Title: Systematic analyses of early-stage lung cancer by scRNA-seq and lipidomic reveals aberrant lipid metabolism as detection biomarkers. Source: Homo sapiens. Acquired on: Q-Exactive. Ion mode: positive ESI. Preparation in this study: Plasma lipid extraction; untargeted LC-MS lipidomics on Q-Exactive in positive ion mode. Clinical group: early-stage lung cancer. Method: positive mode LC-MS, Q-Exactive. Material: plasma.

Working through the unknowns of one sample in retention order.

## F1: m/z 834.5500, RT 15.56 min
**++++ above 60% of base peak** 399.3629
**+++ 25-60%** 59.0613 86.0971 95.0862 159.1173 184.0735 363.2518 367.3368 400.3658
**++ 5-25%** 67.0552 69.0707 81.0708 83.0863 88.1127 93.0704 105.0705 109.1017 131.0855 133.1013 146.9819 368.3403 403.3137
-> Fragments with one fitting formula: 159.1173 C12H15+, 109.1017 C8H13+, 105.0705 C8H9+, 95.0862 C7H11+, 93.0704 C7H9+, 88.1127 C5H14N+, 86.0971 C5H12N+, 83.0863 C6H11+, 81.0708 C6H9+, 69.0707 C5H9+, 67.0552 C5H7+, 59.0613 C2H7N2+.

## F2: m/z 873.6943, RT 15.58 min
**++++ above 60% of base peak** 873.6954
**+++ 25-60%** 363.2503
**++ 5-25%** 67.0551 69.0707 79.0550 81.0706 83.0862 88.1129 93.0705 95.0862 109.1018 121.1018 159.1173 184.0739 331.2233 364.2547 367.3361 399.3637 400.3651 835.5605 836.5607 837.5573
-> Fragments with one fitting formula: 159.1173 C12H15+, 121.1018 C9H13+, 109.1018 C8H13+, 95.0862 C7H11+, 93.0705 C7H9+, 88.1129 C5H14N+, 83.0862 C6H11+, 81.0706 C6H9+, 79.0550 C6H7+, 69.0707 C5H9+, 67.0551 C5H7+.

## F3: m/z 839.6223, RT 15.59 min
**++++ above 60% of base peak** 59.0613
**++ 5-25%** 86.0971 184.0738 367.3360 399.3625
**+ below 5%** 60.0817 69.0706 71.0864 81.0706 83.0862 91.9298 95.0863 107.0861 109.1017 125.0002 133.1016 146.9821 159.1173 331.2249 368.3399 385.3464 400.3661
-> Fragments with one fitting formula: 86.0971 C5H12N+, 59.0613 C2H7N2+.

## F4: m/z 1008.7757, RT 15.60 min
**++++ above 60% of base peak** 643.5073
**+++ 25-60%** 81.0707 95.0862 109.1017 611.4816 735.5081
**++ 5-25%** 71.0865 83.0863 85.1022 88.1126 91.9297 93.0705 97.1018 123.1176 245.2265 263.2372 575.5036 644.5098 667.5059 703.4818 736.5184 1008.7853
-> Fragments with one fitting formula: 123.1176 C9H15+, 109.1017 C8H13+, 97.1018 C7H13+, 95.0862 C7H11+, 93.0705 C7H9+, 88.1126 C5H14N+, 85.1022 C6H13+, 83.0863 C6H11+, 81.0707 C6H9+, 71.0865 C5H11+.

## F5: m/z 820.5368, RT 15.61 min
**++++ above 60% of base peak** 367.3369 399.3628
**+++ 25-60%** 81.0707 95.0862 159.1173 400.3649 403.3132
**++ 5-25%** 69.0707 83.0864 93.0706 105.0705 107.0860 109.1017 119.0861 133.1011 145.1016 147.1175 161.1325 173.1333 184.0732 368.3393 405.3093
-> Fragments with one fitting formula: 173.1333 C13H17+, 159.1173 C12H15+, 147.1175 C11H15+, 145.1016 C11H13+, 119.0861 C9H11+, 109.1017 C8H13+, 107.0860 C8H11+, 105.0705 C8H9+, 95.0862 C7H11+, 93.0706 C7H9+, 83.0864 C6H11+, 81.0707 C6H9+, 69.0707 C5H9+.

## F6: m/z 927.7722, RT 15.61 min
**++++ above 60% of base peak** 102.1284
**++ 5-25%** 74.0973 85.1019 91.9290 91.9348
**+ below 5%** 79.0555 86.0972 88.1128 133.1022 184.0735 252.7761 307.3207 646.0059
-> Tentative composition C57H103N2O7+. Another ion of the same compound would help confirm this.
Annotated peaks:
  74.0973 C4H12N+
  85.1019 C6H13+
  86.0972 C5H12N+
  88.1128 C5H14N+
  102.1284 C6H16N+

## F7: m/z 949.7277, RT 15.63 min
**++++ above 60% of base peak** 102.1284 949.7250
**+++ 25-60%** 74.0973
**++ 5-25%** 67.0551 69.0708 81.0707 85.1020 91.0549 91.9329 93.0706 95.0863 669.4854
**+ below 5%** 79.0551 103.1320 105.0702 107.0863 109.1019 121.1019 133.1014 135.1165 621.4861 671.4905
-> Tentative composition C61H98NaO6+. A better scan would help confirm this. Some main peaks are unassigned, so the spectrum may be mixed.

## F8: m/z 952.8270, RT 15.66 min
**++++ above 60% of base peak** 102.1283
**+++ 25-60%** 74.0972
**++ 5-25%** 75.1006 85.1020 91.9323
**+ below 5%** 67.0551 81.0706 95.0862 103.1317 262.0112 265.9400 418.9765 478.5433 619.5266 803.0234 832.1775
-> Tentative composition C61H110NO6+.
Annotated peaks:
  85.1020 C6H13+

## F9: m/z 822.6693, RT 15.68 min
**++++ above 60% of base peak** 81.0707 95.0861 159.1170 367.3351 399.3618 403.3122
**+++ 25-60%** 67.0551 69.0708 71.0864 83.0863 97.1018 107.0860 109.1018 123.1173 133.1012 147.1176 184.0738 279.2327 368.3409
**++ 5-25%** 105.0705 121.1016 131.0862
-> Fragments with one fitting formula: 147.1176 C11H15+, 131.0862 C10H11+, 123.1173 C9H15+, 121.1016 C9H13+, 109.1018 C8H13+, 107.0860 C8H11+, 105.0705 C8H9+, 97.1018 C7H13+, 95.0861 C7H11+, 83.0863 C6H11+, 81.0707 C6H9+, 71.0864 C5H11+, 69.0708 C5H9+, 67.0551 C5H7+.

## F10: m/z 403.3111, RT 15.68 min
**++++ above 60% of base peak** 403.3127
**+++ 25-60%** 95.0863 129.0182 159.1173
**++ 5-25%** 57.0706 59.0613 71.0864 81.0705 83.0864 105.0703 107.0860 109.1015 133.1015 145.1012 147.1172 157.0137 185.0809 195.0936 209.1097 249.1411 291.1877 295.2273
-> Fragments with one fitting formula: 159.1173 C12H15+, 147.1172 C11H15+, 133.1015 C10H13+, 109.1015 C8H13+, 107.0860 C8H11+, 105.0703 C8H9+, 95.0863 C7H11+, 83.0864 C6H11+, 81.0705 C6H9+, 71.0864 C5H11+, 59.0613 C2H7N2+, 57.0706 C4H9+.

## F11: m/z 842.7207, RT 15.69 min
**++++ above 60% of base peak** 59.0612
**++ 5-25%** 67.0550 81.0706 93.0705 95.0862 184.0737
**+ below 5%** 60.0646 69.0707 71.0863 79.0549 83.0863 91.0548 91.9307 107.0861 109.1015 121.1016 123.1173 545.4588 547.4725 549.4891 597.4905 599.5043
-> Tentative composition C53H96NO6+. Some main peaks are unassigned, so the spectrum may be mixed.

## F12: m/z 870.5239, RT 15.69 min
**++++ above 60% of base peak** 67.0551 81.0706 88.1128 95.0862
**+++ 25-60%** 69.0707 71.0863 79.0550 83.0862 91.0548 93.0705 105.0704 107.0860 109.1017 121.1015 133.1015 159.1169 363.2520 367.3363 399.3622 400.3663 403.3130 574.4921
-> Fragments with one fitting formula: 133.1015 C10H13+, 121.1015 C9H13+, 109.1017 C8H13+, 107.0860 C8H11+, 105.0704 C8H9+, 95.0862 C7H11+, 93.0705 C7H9+, 91.0548 C7H7+, 88.1128 C5H14N+, 83.0862 C6H11+, 81.0706 C6H9+, 79.0550 C6H7+, 71.0863 C5H11+, 69.0707 C5H9+, 67.0551 C5H7+. Often a marker: 91.0548 (benzyl or tropylium); isomers are possible.

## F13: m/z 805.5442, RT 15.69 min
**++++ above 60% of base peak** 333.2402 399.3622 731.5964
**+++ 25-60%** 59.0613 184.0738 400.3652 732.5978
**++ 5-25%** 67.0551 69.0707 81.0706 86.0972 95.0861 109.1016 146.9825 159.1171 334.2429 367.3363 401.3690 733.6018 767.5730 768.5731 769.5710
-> Losses from the precursor: HCl to 769.5710. Fragments with one fitting formula: 109.1016 C8H13+, 95.0861 C7H11+, 86.0972 C5H12N+, 81.0706 C6H9+, 69.0707 C5H9+, 67.0551 C5H7+, 59.0613 C2H7N2+.

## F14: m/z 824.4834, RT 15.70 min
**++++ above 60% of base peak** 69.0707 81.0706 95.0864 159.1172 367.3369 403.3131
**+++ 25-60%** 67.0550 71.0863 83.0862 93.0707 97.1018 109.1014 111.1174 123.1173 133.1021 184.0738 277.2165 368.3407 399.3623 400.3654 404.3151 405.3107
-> Fragments with one fitting formula: 159.1172 C12H15+, 133.1021 C10H13+, 123.1173 C9H15+, 111.1174 C8H15+, 109.1014 C8H13+, 97.1018 C7H13+, 95.0864 C7H11+, 93.0707 C7H9+, 83.0862 C6H11+, 81.0706 C6H9+, 71.0863 C5H11+, 69.0707 C5H9+, 67.0550 C5H7+.

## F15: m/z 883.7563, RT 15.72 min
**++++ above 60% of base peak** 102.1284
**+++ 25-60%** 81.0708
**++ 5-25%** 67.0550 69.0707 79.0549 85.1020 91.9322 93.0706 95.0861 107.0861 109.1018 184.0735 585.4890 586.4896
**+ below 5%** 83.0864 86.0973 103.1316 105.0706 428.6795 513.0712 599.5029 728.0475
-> Tentative composition C56H100NO6+. The selected precursor is its M+1 isotope peak.

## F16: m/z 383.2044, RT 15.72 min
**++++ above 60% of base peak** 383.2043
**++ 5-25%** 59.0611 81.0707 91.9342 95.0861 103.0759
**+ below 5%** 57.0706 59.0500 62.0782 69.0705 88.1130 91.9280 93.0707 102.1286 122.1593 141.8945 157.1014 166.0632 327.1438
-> [M+Na]+ of C18H32O7, probably Tributyl citrate, CCCCOC(=O)CC(O)(CC(=O)OCCCC)C(=O)OCCCC. A better scan would help confirm this.
Annotated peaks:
  57.0706 C4H9+ (*CCCC)
  59.0500 C3H7O+
  69.0705 C5H9+
  81.0707 C6H9+
  93.0707 C7H9+
  95.0861 C7H11+
  103.0759 C5H11O2+ (*C(=O)OCCCC)
  157.1014 C12H13+
  166.0632 C9H10O3+•
  327.1438 C14H24NaO7+ (C4H8 lost)
  383.2043 C18H32NaO7+ precursor
Chance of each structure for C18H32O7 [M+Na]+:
  Tributyl citrate, CCCCOC(=O)CC(O)(CC(=O)OCCCC)C(=O)OCCCC, p=73%
  something else, p=27%

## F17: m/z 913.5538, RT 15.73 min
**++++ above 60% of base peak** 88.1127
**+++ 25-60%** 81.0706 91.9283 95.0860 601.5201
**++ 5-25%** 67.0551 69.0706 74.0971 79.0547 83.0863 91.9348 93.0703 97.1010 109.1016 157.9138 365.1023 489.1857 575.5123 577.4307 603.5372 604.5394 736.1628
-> Fragments with one fitting formula: 109.1016 C8H13+, 97.1010 C7H13+, 95.0860 C7H11+, 93.0703 C7H9+, 88.1127 C5H14N+, 83.0863 C6H11+, 81.0706 C6H9+, 79.0547 C6H7+, 74.0971 C4H12N+, 69.0706 C5H9+, 67.0551 C5H7+.

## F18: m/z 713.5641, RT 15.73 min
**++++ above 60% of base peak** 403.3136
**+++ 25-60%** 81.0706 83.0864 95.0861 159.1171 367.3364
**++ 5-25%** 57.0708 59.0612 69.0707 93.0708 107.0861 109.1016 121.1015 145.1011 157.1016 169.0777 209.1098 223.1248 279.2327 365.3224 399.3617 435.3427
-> Fragments with one fitting formula: 157.1016 C12H13+, 121.1015 C9H13+, 109.1016 C8H13+, 107.0861 C8H11+, 95.0861 C7H11+, 93.0708 C7H9+, 83.0864 C6H11+, 81.0706 C6H9+, 69.0707 C5H9+, 59.0612 C2H7N2+, 57.0708 C4H9+. Candidate ion formulas, none certain: C45H78O4P+ (100% of fragment height).

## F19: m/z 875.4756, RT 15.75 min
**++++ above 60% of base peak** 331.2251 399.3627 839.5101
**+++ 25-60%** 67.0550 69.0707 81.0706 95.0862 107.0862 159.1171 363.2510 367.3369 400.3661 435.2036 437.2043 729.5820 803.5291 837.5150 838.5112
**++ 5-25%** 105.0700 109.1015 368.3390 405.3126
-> Fragments with one fitting formula: 109.1015 C8H13+, 107.0862 C8H11+, 105.0700 C8H9+, 95.0862 C7H11+, 81.0706 C6H9+, 69.0707 C5H9+, 67.0550 C5H7+.

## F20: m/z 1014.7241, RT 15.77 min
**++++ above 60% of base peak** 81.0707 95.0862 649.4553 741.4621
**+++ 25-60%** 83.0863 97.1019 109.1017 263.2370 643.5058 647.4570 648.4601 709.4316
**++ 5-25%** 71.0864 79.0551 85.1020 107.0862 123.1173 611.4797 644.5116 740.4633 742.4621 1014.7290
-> Fragments with one fitting formula: 123.1173 C9H15+, 109.1017 C8H13+, 107.0862 C8H11+, 97.1019 C7H13+, 95.0862 C7H11+, 85.1020 C6H13+, 83.0863 C6H11+, 81.0707 C6H9+, 79.0551 C6H7+, 71.0864 C5H11+.

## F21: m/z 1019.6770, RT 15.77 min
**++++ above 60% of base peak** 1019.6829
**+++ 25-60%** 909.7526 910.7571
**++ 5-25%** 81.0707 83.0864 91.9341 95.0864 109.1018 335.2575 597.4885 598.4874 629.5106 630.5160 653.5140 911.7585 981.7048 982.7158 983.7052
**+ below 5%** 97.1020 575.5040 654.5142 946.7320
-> Losses from the precursor: HCl to 983.7052. Fragments with one fitting formula: 109.1018 C8H13+, 97.1020 C7H13+, 95.0864 C7H11+, 83.0864 C6H11+, 81.0707 C6H9+.

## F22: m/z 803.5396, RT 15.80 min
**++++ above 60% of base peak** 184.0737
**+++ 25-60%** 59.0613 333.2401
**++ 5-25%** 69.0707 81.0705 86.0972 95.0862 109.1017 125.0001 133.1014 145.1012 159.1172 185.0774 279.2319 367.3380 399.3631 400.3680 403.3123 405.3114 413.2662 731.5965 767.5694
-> Tentative composition C46H77NO8P+. The selected precursor is its M+1 isotope peak.
